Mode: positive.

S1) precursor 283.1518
70.065  1%
71.049  1% C4H7O+
81.070  1% C6H9+
83.049  1% C5H7O+
89.060  2% C4H9O2+ loss of C9H15NaO3
95.049  1% C6H7O+ loss of C7H17NaO4
95.086  1% C7H11+ loss of C6H13NaO5
99.044  3% C5H7O2+ loss of C8H17NaO3
101.060  1% C5H9O2+ loss of C8H15NaO3
107.086  1% C8H11+ loss of C5H13NaO5
109.065  1% C7H9O+ loss of C6H15NaO4
111.081  1% C7H11O+ loss of C6H13NaO4
119.086  1% C9H11+ loss of C4H13NaO5
121.101  1% C9H13+ loss of C4H11NaO5
123.042  1% C5H8NaO2+ loss of C8H16O3
123.081  2% C8H11O+ loss of C5H13NaO4
133.086  1% C6H13O3+ loss of C7H11NaO2
145.101  1% C11H13+ loss of C2H11NaO5
147.081  1% C10H11O+ loss of C3H13NaO4
153.091  1% C9H13O2+ loss of C4H11NaO3
159.117  1% C12H15+ loss of CH9NaO5
164.921  1%
165.091  1% C10H13O2+ loss of C3H11NaO3
167.107  1% C10H15O2+ loss of C3H9NaO3
183.102  1% C10H15O3+ loss of C3H9NaO2
205.122  1% C13H17O2+ loss of H7NaO3
209.117  1% C12H17O3+ loss of CH7NaO2
229.122  1%
231.139  1%
239.149  1%
247.132  1%
247.144  1%
249.149  1%
265.141  16% C13H22NaO4+ loss of H2O
266.144  2%
283.152  100% C13H24NaO5+ (precursor)
Result: Ion C13H24NaO5+, likely [M+Na]+ of C13H24O5; structure open. A better scan would help confirm this. tR 2.4 min.

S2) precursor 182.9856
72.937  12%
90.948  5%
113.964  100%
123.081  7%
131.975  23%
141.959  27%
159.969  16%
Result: Likely inorganic or metal-containing ion. tR 2.5 min.

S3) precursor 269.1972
70.065  100% C4H8N+ loss of C9H17N3O2
71.069  5%
109.065  7% C7H9O+ loss of C6H16N4O
112.087  55% C5H10N3+ loss of C8H15NO2
123.081  5% C8H11O+ loss of C5H14N4O
137.060  15% C8H9O2+ loss of C5H16N4
141.091  4% C8H13O2+ loss of C5H12N4
233.117  4%
269.198  15% C13H25N4O2+ (precursor)
Result: Best ion formula, uncertain: C13H25N4O2+. tR 2.5 min.

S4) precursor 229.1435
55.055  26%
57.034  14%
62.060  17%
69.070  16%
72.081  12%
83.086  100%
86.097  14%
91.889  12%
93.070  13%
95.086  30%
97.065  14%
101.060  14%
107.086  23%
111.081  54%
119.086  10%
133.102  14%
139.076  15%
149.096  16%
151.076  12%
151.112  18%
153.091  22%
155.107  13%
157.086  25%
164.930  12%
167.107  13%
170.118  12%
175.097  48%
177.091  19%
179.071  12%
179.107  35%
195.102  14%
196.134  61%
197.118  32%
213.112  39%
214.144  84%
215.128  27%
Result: Losses from the precursor: CH4O to 197.118, C6H10O4 to 83.086. Fragments with one fitting formula: 170.118 C9H16NO2+, 167.107 C10H15O2+, 157.086 C8H13O3+, 155.107 C9H15O2+, 151.112 C10H15O+, 139.076 C8H11O2+, 111.081 C7H11O+, 107.086 C8H11+, 101.060 C5H9O2+, 97.065 C6H9O+, 95.086 C7H11+, 93.070 C7H9+, 86.097 C5H12N+, 83.086 C6H11+, 72.081 C4H10N+, 69.070 C5H9+, 62.060 C2H8NO+, 57.034 C3H5O+, 55.055 C4H7+. No formula scored well. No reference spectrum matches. tR 2.5 min.

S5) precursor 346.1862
85.029  17% C4H5O2+
107.049  100% C7H7O+
108.053  7%
127.039  4% C6H7O3+
145.050  4% C6H9O4+
149.096  43% C10H13O+ loss of C6H15NO6
150.100  5%
173.060  5% C11H9O2+ loss of C5H19NO5
215.107  4% C14H15O2+ loss of C2H13NO5
Result: Tentatively Rhododendrin, CC(CCc1ccc(O)cc1)OC1OC(CO)C(O)C(O)C1O or a related isomer (C16H24O7, [M+NH4]+). tR 2.5 min.
Possible structures for C16H24O7 [M+NH4]+ (probability): Rhododendrin, CC(CCc1ccc(O)cc1)OC1OC(CO)C(O)C(O)C1O (0.70) | CC(O)CCc1ccc(OC2OC(CO)C(O)C(O)C2O)cc1 (0.06) | not listed (0.24)

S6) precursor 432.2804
87.044  5% C4H7O2+
89.060  100% C4H9O2+ from *CCOCCO
90.063  5%
133.086  66% C6H13O3+ from *CCOCCOCCO
134.089  5%
177.112  16% C8H17O4+ from *CCOCCOCCOCCO
415.254  11% C18H39O10+ loss of NH3
Result: Likely Nonaethylene glycol, OCCOCCOCCOCCOCCOCCOCCOCCOCCO (C18H38O10, [M+NH4]+). tR 2.5 min.
Possible structures for C18H38O10 [M+NH4]+ (probability): Nonaethylene glycol, OCCOCCOCCOCCOCCOCCOCCOCCOCCO (0.88) | not listed (0.12)

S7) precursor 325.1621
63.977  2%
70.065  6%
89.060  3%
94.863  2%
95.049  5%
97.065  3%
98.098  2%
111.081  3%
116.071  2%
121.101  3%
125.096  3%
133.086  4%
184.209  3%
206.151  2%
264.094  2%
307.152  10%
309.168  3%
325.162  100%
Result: Losses from the precursor: H2O to 307.152. Fragments with one fitting formula: 133.086 C6H13O3+, 125.096 C8H13O+, 121.101 C9H13+, 116.071 C5H10NO2+, 111.081 C7H11O+, 97.065 C6H9O+, 95.049 C6H7O+, 89.060 C4H9O2+, 70.065 C4H8N+. No formula scored well. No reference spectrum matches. tR 2.3 min.

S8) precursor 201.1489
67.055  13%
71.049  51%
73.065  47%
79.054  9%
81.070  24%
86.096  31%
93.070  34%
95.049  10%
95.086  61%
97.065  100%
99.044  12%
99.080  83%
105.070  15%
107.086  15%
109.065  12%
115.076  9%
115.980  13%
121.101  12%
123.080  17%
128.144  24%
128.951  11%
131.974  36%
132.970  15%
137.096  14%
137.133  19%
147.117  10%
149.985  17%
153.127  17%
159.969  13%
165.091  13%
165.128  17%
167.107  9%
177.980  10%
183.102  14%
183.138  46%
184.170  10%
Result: Losses from the precursor: H2O to 183.138, 2 H2O to 165.128, CH2O2 + H2O to 137.133. Fragments with one fitting formula: 153.127 C10H17O+, 137.133 C10H17+, 128.144 C8H18N+, 115.076 C6H11O2+, 99.080 C6H11O+, 99.044 C5H7O2+, 97.065 C6H9O+, 95.086 C7H11+, 81.070 C6H9+, 73.065 C4H9O+, 71.049 C4H7O+, 67.055 C5H7+. No formula scored well. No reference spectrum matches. tR 2.3 min.

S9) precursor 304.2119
83.049  14% C5H7O+
90.977  27%
91.887  13%
95.049  14% C6H7O+
95.086  13% C7H11+
97.065  11% C6H9O+
99.044  33% C5H7O2+
101.060  32% C5H9O2+
107.086  15% C8H11+ loss of C7H19NO5
109.065  26% C7H9O+ loss of C8H21NO4
109.102  10% C8H13+ loss of C7H17NO5
111.117  10% C8H15+ loss of C7H15NO5
119.086  16% C9H11+ loss of C6H19NO5
121.101  12% C9H13+ loss of C6H17NO5
123.081  18% C8H11O+ loss of C7H19NO4
125.060  10% C7H9O2+ loss of C8H21NO3
125.096  14% C8H13O+ loss of C7H17NO4
127.076  11% C7H11O2+ loss of C8H19NO3
137.060  11% C8H9O2+ loss of C7H21NO3
139.076  13% C8H11O2+ loss of C7H19NO3
143.107  37% C8H15O2+ loss of C7H15NO3
145.102  12% C11H13+ loss of C4H17NO5
149.096  38% C10H13O+ loss of C5H17NO4
153.091  11% C9H13O2+ loss of C6H17NO3
161.133  10% C12H17+ loss of C3H13NO5
167.107  15% C10H15O2+ loss of C5H15NO3
189.128  9% C13H17O+ loss of C2H13NO4
205.123  12% C13H17O2+ loss of C2H13NO3
207.138  100% C13H19O2+ loss of C2H11NO3
211.133  11% C12H19O3+ loss of C3H11NO2
223.133  16% C13H19O3+ loss of C2H11NO2
225.149  75% C13H21O3+ loss of C2H9NO2
241.143  18% C13H21O4+ loss of C2H9NO
243.159  25% C13H23O4+ loss of C2H7NO
251.128  10%
269.138  13%
Result: Ion C15H30NO5+, likely [M+NH4]+ of C15H26O5; structure open. A better scan would help confirm this. tR 2.5 min.

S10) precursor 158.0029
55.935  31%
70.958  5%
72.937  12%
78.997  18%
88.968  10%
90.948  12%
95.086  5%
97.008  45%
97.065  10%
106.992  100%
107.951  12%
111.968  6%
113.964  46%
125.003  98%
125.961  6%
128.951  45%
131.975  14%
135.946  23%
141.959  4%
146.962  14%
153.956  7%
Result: Probably not a sample metabolite as such: iron adduct ion, FeC5H10O2+. A better scan would help confirm this. tR 2.3 min.

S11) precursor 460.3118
70.065  4%
72.081  5%
86.097  12%
87.044  12% C4H7O2+
89.060  100% C4H9O2+
90.063  6%
91.889  7%
131.070  5% C6H11O3+
133.086  55% C6H13O3+
149.060  5% C9H9O2+
177.113  10% C8H17O4+
193.930  4%
265.144  8%
415.254  10% C18H39O10+ loss of C2H7N
Result: Ion C20H46NO10+, likely [M+NH4]+ of C20H42O10; structure open. Likely class: Organooxygen compounds. tR 2.5 min.
Possible structures for C20H42O10 [M+NH4]+ (probability): PEG-10EO, CCOCCOCCOCCOCCOCCOCCOCCOCCOCCO (0.30) | OCCOCCOCCOCCOCCCCOCCOCCOCCOCCO (0.28) | not listed (0.42)

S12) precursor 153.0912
51.941  7%
55.055  7% C4H7+ loss of C5H6O2
67.055  11% C5H7+ loss of C4H6O2
71.049  7% C4H7O+ loss of C5H6O
72.937  29%
79.054  27% C6H7+ loss of C3H6O2
81.070  10% C6H9+ loss of C3H4O2
83.930  6%
84.012  6%
85.946  8%
90.948  8%
91.054  10% C7H7+ loss of C2H6O2
93.070  65% C7H9+ loss of C2H4O2
95.049  31% C6H7O+ loss of C3H6O
95.085  18% C7H11+ loss of C2H2O2
97.065  7% C6H9O+ loss of C3H4O
102.022  16%
107.001  6%
107.086  28% C8H11+ loss of CH2O2
108.081  7%
109.065  12% C7H9O+ loss of C2H4O
109.101  7% C8H13+ loss of CO2
111.044  18% C6H7O2+ loss of C3H6
111.081  52% C7H11O+ loss of C2H2O
111.969  12%
112.006  8%
113.964  100%
117.070  9% C9H9+ loss of 2 H2O
125.060  13% C7H9O2+ loss of C2H4
125.096  27% C8H13O+ loss of CO
130.017  29%
131.951  10%
131.974  22%
135.081  32% C9H11O+ loss of H2O
149.962  11%
153.091  29% C9H13O2+ (precursor)
Result: Ion C9H13O2+, likely [M+H]+ of C9H12O2; structure open. tR 2.4 min.

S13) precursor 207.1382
71.049  8% C4H7O+ loss of C9H12O
84.960  39%
85.029  9% C4H5O2+ loss of C9H14
93.070  11% C7H9+ loss of C6H10O2
95.049  12% C6H7O+ loss of C7H12O
95.086  12% C7H11+ loss of C6H8O2
99.044  12% C5H7O2+ loss of C8H12
99.081  7% C6H11O+ loss of C7H8O
102.970  8%
105.070  10% C8H9+ loss of C5H10O2
107.086  22% C8H11+ loss of C5H8O2
109.065  8% C7H9O+ loss of C6H10O
119.086  15% C9H11+ loss of C4H8O2
121.065  11% C8H9O+ loss of C5H10O
121.101  13% C9H13+ loss of C4H6O2
123.081  25% C8H11O+ loss of C5H8O
123.117  18% C9H15+ loss of C4H4O2
125.986  16%
131.086  13% C10H11+ loss of C3H8O2
133.101  14% C10H13+ loss of C3H6O2
143.997  14%
145.101  12% C11H13+ loss of C2H6O2
147.117  11% C11H15+ loss of C2H4O2
149.060  7% C9H9O2+ loss of C4H10
149.096  100% C10H13O+ loss of C3H6O
150.099  8%
151.075  8% C9H11O2+ loss of C4H8
151.112  9% C10H15O+ loss of C3H4O
156.975  7%
161.096  11% C11H13O+ loss of C2H6O
163.112  9% C11H15O+ loss of C2H4O
181.097  6%
184.970  17%
189.128  14% C13H17O+ loss of H2O
190.123  8%
207.138  60% C13H19O2+ (precursor)
Result: Ion C13H19O2+, likely [M+H]+ of C13H18O2; structure open. tR 2.3 min.
Possible structures for C13H18O2 [M+H]+ (probability): 3,5,5-trimethyl-4-[(E)-3-oxobut-1-enyl]cyclohex-3-en-1-one, CC(=O)C=CC1=C(C)CC(=O)CC1(C)C (0.07) | 4-Oxo-b-ionone, CC(=O)C=CC1=C(C)C(=O)CCC1(C)C (0.03) | not listed (0.90)

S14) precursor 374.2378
73.029  4% C3H5O2+
86.097  5%
87.044  100% C4H7O2+
89.060  7% C4H9O2+
91.889  4%
95.049  8% C6H7O+
113.060  11% C6H9O2+
131.071  32% C6H11O3+
137.060  7% C8H9O2+
159.092  7%
175.097  7% C8H15O4+ loss of C7H21NO5
183.103  4%
205.952  4%
219.123  8%
233.165  4%
265.845  5%
287.181  4%
302.089  4%
Result: Best ion formula, uncertain: C15H36NO9+. tR 2.3 min.
Possible structures for C15H32O9 [M+NH4]+ (probability): COC(O)COCCOCCOCCOCCOCCOCCO (0.41) | not listed (0.59)

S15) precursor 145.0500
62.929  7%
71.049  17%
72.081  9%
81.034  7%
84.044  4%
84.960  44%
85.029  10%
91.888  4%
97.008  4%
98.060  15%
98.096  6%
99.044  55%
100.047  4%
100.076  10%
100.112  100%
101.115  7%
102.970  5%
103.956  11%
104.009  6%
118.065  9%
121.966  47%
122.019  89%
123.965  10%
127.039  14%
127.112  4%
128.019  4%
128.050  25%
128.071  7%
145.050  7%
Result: Ion formula C6H9O4+; adduct and structure open. Some main peaks are unassigned, so the spectrum may be mixed. tR 2.4 min.

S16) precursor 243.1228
71.049  14% C4H7O+ loss of C8H12O4
79.054  15% C6H7+ loss of C6H12O5
81.070  25% C6H9+ loss of C6H10O5
83.049  11% C5H7O+ loss of C7H12O4
85.065  11% C5H9O+ loss of C7H10O4
95.049  100% C6H7O+ loss of C6H12O4
95.086  23% C7H11+ loss of C5H8O5
97.065  11% C6H9O+ loss of C6H10O4
99.044  40% C5H7O2+ loss of C7H12O3
99.080  12% C6H11O+ loss of C6H8O4
101.060  17% C5H9O2+ loss of C7H10O3
105.070  19% C8H9+ loss of C4H10O5
107.086  25% C8H11+ loss of C4H8O5
109.065  35% C7H9O+ loss of C5H10O4
109.101  15% C8H13+ loss of C4H6O5
111.081  15% C7H11O+ loss of C5H8O4
119.086  17% C9H11+ loss of C3H8O5
121.101  18% C9H13+ loss of C3H6O5
123.081  80% C8H11O+ loss of C4H8O4
125.096  28% C8H13O+ loss of C4H6O4
127.076  9% C7H11O2+ loss of C5H8O3
133.102  10% C10H13+ loss of C2H6O5
137.097  9% C9H13O+ loss of C3H6O4
141.091  20% C8H13O2+ loss of C4H6O3
143.107  21% C8H15O2+ loss of C4H4O3
147.117  12% C11H15+ loss of CH4O5
149.096  70% C10H13O+ loss of C2H6O4
151.075  19% C9H11O2+ loss of C3H8O3
153.091  40% C9H13O2+ loss of C3H6O3
161.096  10% C11H13O+ loss of CH6O4
161.133  9%
167.107  19% C10H15O2+ loss of C2H4O3
189.128  12%
207.138  66%
225.149  16%
243.123  12% C12H19O5+ (precursor)
Result: Ion C12H19O5+, likely [M+H]+ of C12H18O5; structure open. tR 2.4 min.

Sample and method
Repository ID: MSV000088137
